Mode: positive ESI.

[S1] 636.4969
184.074 [100] C5H15NO4P+
Annotation: Likely formula C34H70NO7P ([M+H]+, ion C34H71NO7P+).

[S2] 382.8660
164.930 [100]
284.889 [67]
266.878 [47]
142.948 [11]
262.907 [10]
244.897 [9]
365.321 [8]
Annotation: Reads as inorganic or metal-containing ion.

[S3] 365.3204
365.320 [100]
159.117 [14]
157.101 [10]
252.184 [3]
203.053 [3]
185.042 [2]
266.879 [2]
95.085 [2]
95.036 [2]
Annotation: Formula candidates: C27H41+ (53% of fragment height). If C27H41+: peaks explained: 159.117 C12H15+, 157.101 C12H13+, 95.085 C7H11+.

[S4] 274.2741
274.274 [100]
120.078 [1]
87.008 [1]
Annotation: Best ion formula, uncertain: C16H36NO2+. This scan alone may not settle the call.

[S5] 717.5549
184.074 [100] C5H15NO4P+
Annotation: Likely the lipid SM 34:2;O3 (C39H77N2O7P, [M+H]+).

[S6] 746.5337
184.073 [100] C5H15NO4P+
91.367 [15]
494.321 [5]
Annotation: Likely formula C40H76NO9P ([M+H]+, ion C40H77NO9P+). Class: Glycerophospholipids. This scan alone may not settle the call.

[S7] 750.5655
184.074 [100] C5H15NO4P+
Annotation: Likely formula C40H80NO9P ([M+H]+, ion C40H81NO9P+).

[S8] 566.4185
425.400 [100] C27H53O3+ (C2H8NO4P lost)
62.060 [11] C2H8NO+
394.405 [5] C26H52NO+ (C3H9O6P lost)
317.195 [5]
Annotation: Composition C29H61NO7P+; not identified further.

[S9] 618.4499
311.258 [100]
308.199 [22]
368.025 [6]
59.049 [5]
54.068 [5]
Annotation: Formula candidates: C33H65NO7P+ (79% of fragment height). If right, neutral C33H64NO7P, [M+H]+. If C33H65NO7P+: assigned ions: 311.258 C19H35O3+, 308.199 C14H31NO4P+, 59.049 C3H7O+.

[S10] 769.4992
431.217 [100] C19H37NaO7P+
339.288 [79] C19H40NaO3+
120.966 [75]
459.250 [70]
311.259 [69] C19H35O3+
570.532 [22]
589.113 [21]
526.412 [18]
199.954 [18]
521.181 [17]
348.700 [17]
82.084 [16]
Annotation: Best ion formula, uncertain: C40H75NaO10P+. Class: Glycerophospholipids.

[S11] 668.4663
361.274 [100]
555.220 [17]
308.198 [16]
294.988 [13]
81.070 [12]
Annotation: Low-mass fragments fit 81.070 C6H9+. Formula candidates: C37H67NO7P+ (84% of fragment height).

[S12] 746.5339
184.074 [100] C5H15NO4P+
104.107 [6] C5H14NO+
494.328 [6]
561.493 [4]
Annotation: Likely formula C40H76NO9P ([M+H]+, ion C40H77NO9P+).

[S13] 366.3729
366.373 [100] precursor
331.336 [33] C24H43+ (H2O + NH3 lost)
349.347 [29] C24H45O+ (NH3 lost)
111.117 [25] C8H15+
97.101 [23] C7H13+
81.070 [14] C6H9+
69.070 [13] C5H9+
83.086 [12] C6H11+
95.086 [12] C7H11+
57.070 [9] C4H9+
114.091 [8] C6H12NO+
176.047 [7]
346.030 [7]
178.205 [7]
232.831 [7]
194.039 [6]
166.194 [6]
135.117 [6] C10H15+
53.003 [5] C3HO+
Annotation: A weak lead: FA 24:1 amide, C24H47NO, [M+H]+.

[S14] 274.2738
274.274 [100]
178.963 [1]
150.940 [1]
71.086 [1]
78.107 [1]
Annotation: Best ion formula, uncertain: C16H36NO2+. This scan alone may not settle the call.

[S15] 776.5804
184.073 [100] C5H15NO4P+
Annotation: A weak lead: PC 34:1;O, C42H82NO9P, [M+H]+.

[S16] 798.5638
184.073 [100] C5H15NO4P+
798.573 [5] precursor
Annotation: Likely formula C44H80NO9P ([M+H]+, ion C44H81NO9P+).

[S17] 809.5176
549.488 [100] C35H65O4+
184.073 [9]
766.406 [7]
223.147 [7]
528.866 [6]
131.843 [6]
413.963 [6]
68.889 [5]
63.037 [4]
Annotation: Likely formula C41H77O13P ([M+H]+, ion C41H78O13P+).

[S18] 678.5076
184.073 [100] C5H15NO4P+
Annotation: Likely formula C36H72NO8P ([M+H]+, ion C36H73NO8P+).

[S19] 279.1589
149.024 [100] C8H5O3+ (C8H18O lost)
180.904 [4]
57.070 [4] C4H9+
Annotation: [M+H]+ of C16H22O4; best candidate, uncertain: MEHP, CCCCC(CC)COC(=O)c1ccccc1C(=O)O. Class: Benzene and substituted derivatives.
Structure candidates for C16H22O4 [M+H]+, most likely first: 65% MEHP, CCCCC(CC)COC(=O)c1ccccc1C(=O)O; 4% Octyl hydrogen phthalate, CCCCCCCCOC(=O)c1ccccc1C(=O)O; 31% something else

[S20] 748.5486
184.073 [100] C5H15NO4P+
Annotation: Likely formula C40H78NO9P ([M+H]+, ion C40H79NO9P+).

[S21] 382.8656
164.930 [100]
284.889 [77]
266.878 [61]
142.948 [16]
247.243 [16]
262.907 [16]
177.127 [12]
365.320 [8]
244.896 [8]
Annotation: Reads as inorganic or metal-containing ion.

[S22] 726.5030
543.438 [100] C33H60NaO4+ (C5H14NO4P lost)
146.982 [90] C2H5NaO4P+
667.430 [40] C35H65NaO8P+ (C3H9N lost)
726.497 [35] precursor
86.097 [23] C5H12N+
521.453 [14] C31H62NaO4+
518.621 [12]
128.916 [9]
83.887 [8]
Annotation: Likely formula C38H74NO8P ([M+Na]+, ion C38H74NNaO8P+).

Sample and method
Organism or sample type: Homo sapiens
Acquired on: Thermo Q Exactive Orbitrap
Study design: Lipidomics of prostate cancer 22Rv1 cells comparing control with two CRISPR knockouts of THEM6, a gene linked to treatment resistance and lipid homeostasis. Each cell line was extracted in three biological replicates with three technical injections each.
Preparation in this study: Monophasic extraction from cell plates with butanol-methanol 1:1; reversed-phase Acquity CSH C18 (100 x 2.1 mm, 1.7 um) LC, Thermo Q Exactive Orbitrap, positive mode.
Extract: butanol-methanol 1:1
Material: prostate cancer cells
Genotype: THEM6 knockout 1 (CRISPR)
Strain: 22Rv1
Study: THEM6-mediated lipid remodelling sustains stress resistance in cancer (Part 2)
